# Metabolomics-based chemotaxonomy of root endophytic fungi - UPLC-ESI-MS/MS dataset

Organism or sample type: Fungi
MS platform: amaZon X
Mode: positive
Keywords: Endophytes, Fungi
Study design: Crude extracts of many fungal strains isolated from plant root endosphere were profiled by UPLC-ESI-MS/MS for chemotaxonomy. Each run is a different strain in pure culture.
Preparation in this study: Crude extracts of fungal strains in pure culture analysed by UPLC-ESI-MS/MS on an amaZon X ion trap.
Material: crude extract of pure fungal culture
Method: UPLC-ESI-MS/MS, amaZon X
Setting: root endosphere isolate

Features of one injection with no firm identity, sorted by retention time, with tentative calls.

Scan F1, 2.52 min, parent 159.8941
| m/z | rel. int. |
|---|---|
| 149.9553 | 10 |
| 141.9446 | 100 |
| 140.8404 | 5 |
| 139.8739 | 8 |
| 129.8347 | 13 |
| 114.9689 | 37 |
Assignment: Likely inorganic or metal-containing ion. Estimated probability 0.65.

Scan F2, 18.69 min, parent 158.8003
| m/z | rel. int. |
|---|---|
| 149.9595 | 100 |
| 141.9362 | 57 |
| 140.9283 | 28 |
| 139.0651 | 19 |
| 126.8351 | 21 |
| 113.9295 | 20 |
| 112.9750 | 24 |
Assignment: Likely inorganic or metal-containing ion. Estimated probability 0.65.

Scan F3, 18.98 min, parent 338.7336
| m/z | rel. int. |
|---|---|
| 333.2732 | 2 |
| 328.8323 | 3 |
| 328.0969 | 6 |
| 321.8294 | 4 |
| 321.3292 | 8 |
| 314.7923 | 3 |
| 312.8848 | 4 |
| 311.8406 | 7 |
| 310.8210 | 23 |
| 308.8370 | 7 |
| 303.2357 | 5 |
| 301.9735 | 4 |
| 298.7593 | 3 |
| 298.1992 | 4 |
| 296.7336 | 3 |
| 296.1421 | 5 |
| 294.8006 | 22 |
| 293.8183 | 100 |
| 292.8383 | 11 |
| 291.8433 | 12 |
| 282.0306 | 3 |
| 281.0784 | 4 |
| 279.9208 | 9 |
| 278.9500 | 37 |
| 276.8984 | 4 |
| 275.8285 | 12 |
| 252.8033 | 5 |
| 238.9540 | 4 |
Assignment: Likely inorganic or metal-containing ion. Estimated probability 0.65.
